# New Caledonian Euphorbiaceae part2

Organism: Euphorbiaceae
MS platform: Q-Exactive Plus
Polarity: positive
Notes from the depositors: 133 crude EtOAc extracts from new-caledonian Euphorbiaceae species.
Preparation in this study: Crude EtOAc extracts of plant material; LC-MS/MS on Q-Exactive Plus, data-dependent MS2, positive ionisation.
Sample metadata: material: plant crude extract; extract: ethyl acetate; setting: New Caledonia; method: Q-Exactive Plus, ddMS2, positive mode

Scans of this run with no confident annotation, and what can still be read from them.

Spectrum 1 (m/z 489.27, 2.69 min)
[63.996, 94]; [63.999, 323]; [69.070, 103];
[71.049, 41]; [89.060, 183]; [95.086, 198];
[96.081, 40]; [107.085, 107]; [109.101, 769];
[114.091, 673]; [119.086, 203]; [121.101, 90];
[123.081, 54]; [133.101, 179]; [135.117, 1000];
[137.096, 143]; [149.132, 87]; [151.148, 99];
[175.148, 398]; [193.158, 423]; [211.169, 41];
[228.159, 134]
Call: Fragments with one fitting formula: 151.148 C11H19+, 135.117 C10H15+, 133.101 C10H13+, 123.081 C8H11O+, 119.086 C9H11+, 114.091 C6H12NO+, 109.101 C8H13+, 107.085 C8H11+, 95.086 C7H11+, 89.060 C4H9O2+, 69.070 C5H9+. Possible markers: 89.060 (polyethylene glycol unit).

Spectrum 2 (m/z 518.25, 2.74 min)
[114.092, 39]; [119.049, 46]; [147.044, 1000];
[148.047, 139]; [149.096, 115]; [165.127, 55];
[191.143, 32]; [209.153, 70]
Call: Fragments with one fitting formula: 165.127 C11H17O+, 149.096 C10H13O+.

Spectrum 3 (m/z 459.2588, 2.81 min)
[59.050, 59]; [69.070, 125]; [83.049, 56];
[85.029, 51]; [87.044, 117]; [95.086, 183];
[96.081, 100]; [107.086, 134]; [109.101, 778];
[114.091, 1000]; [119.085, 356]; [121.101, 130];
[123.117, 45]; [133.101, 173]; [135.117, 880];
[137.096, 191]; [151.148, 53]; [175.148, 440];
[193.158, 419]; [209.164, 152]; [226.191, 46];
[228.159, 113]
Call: Fragments with one fitting formula: 135.117 C10H15+, 133.101 C10H13+, 119.085 C9H11+, 114.091 C6H12NO+, 109.101 C8H13+, 107.086 C8H11+, 96.081 C6H10N+, 95.086 C7H11+, 87.044 C4H7O2+, 85.029 C4H5O2+, 83.049 C5H7O+, 69.070 C5H9+, 59.050 C3H7O+.

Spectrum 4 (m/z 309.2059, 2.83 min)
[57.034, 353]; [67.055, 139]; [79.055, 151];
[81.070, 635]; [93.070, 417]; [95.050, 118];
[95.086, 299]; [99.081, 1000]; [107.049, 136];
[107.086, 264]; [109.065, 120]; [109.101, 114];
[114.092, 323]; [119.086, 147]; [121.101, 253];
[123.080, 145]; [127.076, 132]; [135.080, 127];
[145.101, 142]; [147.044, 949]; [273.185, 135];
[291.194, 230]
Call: Fragments with one fitting formula: 145.101 C11H13+, 135.080 C9H11O+, 127.076 C7H11O2+, 123.080 C8H11O+, 119.086 C9H11+, 114.092 C6H12NO+, 109.101 C8H13+, 109.065 C7H9O+, 107.086 C8H11+, 107.049 C7H7O+, 99.081 C6H11O+, 95.086 C7H11+, 95.050 C6H7O+, 93.070 C7H9+, 81.070 C6H9+, 79.055 C6H7+, 67.055 C5H7+, 57.034 C3H5O+.

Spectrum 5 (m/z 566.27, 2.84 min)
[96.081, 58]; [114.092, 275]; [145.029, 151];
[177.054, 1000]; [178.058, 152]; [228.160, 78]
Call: Fragments with one fitting formula: 114.092 C6H12NO+, 96.081 C6H10N+.

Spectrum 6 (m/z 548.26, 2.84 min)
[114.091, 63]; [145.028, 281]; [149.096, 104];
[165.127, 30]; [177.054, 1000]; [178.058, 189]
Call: Fragments with one fitting formula: 149.096 C10H13O+, 114.091 C6H12NO+.

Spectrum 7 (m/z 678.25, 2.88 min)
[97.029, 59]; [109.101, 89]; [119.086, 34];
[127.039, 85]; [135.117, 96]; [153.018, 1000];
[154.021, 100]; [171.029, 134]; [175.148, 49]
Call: Best ion formula, uncertain: C33H41O15+. The selected precursor is its M+1 isotope peak.

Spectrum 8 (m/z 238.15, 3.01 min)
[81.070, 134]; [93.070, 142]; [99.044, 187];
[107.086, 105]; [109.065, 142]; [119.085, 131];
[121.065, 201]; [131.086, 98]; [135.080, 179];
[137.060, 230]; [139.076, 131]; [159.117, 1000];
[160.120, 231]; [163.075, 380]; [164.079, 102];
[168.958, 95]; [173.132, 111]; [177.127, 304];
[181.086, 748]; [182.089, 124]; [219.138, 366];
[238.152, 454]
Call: Unknown.

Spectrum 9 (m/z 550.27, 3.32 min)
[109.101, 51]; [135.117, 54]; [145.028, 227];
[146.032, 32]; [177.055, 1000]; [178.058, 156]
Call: Fragments with one fitting formula: 135.117 C10H15+, 109.101 C8H13+.

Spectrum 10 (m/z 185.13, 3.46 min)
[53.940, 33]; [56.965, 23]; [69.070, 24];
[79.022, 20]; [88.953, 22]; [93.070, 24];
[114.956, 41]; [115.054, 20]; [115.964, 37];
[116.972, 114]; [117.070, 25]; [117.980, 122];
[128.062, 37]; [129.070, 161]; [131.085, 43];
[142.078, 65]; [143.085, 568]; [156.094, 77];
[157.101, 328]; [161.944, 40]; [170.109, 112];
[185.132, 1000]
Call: Unassigned.

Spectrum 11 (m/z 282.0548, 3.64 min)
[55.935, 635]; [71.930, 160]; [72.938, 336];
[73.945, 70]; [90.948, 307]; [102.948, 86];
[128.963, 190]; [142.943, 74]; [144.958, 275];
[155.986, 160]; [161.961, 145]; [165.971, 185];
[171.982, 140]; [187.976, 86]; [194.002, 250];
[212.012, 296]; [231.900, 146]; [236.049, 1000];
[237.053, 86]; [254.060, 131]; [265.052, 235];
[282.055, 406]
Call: Likely inorganic or metal-containing ion.

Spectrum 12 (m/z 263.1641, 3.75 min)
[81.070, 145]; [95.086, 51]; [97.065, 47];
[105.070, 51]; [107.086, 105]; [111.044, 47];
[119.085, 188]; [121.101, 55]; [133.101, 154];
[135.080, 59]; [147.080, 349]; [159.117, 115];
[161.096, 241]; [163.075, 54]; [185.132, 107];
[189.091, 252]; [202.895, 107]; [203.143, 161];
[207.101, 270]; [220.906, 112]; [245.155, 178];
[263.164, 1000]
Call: Fragments with one fitting formula: 159.117 C12H15+, 135.080 C9H11O+, 133.101 C10H13+, 119.085 C9H11+, 111.044 C6H7O2+, 107.086 C8H11+, 105.070 C8H9+, 97.065 C6H9O+, 95.086 C7H11+, 81.070 C6H9+.

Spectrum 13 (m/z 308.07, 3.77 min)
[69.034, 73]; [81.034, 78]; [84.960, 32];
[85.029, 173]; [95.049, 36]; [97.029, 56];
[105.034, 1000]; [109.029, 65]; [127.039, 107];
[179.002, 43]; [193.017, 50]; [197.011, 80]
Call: Fragments with one fitting formula: 127.039 C6H7O3+, 109.029 C6H5O2+, 97.029 C5H5O2+, 85.029 C4H5O2+, 81.034 C5H5O+, 69.034 C4H5O+.

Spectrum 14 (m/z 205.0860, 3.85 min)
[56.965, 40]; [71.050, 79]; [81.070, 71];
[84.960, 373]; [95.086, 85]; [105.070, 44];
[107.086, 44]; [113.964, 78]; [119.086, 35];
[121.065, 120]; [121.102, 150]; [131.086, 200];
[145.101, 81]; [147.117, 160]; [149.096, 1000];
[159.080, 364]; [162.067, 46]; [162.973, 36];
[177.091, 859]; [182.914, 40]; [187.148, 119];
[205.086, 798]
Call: Fragments with one fitting formula: 149.096 C10H13O+, 145.101 C11H13+, 131.086 C10H11+, 121.065 C8H9O+, 95.086 C7H11+, 81.070 C6H9+, 71.050 C4H7O+.

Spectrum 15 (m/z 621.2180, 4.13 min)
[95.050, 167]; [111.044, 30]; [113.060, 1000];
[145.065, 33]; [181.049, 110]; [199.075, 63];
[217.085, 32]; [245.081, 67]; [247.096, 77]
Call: Fragments with one fitting formula: 113.060 C6H9O2+, 95.050 C6H7O+.

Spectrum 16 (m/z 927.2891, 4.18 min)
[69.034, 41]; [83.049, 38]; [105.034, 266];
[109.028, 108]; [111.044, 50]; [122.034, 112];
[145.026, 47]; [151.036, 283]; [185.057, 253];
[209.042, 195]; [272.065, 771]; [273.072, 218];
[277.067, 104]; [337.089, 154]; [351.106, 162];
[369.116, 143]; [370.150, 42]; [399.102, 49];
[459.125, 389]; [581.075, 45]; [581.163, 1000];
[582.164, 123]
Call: Fragments with one fitting formula: 111.044 C6H7O2+, 109.028 C6H5O2+.

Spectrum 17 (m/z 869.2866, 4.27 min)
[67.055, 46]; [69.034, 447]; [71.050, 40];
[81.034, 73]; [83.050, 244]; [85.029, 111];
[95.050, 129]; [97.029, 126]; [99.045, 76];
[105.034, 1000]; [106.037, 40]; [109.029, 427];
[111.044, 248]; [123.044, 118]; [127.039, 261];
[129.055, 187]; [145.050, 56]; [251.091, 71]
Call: Fragments with one fitting formula: 145.050 C6H9O4+, 129.055 C6H9O3+, 127.039 C6H7O3+, 123.044 C7H7O2+, 111.044 C6H7O2+, 109.029 C6H5O2+, 99.045 C5H7O2+, 97.029 C5H5O2+, 95.050 C6H7O+, 85.029 C4H5O2+, 83.050 C5H7O+, 81.034 C5H5O+, 69.034 C4H5O+.

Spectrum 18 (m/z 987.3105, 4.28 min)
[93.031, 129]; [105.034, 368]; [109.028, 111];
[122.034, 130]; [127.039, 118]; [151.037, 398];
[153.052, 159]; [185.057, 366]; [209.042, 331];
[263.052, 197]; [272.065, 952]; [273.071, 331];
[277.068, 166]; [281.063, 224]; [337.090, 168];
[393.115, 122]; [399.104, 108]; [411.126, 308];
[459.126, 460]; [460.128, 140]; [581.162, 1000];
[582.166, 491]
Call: Fragments with one fitting formula: 127.039 C6H7O3+, 109.028 C6H5O2+.

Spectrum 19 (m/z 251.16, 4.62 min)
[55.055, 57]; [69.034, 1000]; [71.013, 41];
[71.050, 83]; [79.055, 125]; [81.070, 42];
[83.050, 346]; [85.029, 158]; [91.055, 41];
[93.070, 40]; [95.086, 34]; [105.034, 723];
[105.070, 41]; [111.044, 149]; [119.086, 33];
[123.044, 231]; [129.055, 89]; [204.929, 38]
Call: Fragments with one fitting formula: 129.055 C6H9O3+, 79.055 C6H7+, 71.050 C4H7O+.

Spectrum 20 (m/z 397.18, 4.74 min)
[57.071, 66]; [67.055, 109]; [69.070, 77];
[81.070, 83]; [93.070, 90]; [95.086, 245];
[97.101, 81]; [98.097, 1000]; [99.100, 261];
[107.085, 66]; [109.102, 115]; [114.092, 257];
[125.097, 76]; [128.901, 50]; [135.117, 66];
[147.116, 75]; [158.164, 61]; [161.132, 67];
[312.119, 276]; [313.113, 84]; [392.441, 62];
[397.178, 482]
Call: Fragments with one fitting formula: 161.132 C12H17+, 135.117 C10H15+, 114.092 C6H12NO+, 109.102 C8H13+, 107.085 C8H11+, 98.097 C6H12N+, 97.101 C7H13+, 95.086 C7H11+, 93.070 C7H9+, 81.070 C6H9+, 69.070 C5H9+.

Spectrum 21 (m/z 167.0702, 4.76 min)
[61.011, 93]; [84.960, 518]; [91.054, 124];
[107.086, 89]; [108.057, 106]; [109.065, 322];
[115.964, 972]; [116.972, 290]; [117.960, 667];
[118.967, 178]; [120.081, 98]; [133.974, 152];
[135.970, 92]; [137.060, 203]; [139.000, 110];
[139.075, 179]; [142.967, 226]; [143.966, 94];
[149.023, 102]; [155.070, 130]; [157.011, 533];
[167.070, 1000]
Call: Fragments with one fitting formula: 109.065 C7H9O+, 107.086 C8H11+, 91.054 C7H7+.

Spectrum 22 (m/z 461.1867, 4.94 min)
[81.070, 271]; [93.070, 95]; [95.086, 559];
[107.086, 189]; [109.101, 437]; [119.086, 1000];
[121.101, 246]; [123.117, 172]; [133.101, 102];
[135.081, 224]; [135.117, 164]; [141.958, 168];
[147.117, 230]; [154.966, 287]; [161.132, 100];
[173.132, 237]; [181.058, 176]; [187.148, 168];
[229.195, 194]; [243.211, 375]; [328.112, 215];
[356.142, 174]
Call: Fragments with one fitting formula: 173.132 C13H17+, 161.132 C12H17+, 147.117 C11H15+, 135.117 C10H15+, 135.081 C9H11O+, 133.101 C10H13+, 123.117 C9H15+, 119.086 C9H11+, 109.101 C8H13+, 107.086 C8H11+, 95.086 C7H11+, 93.070 C7H9+, 81.070 C6H9+.
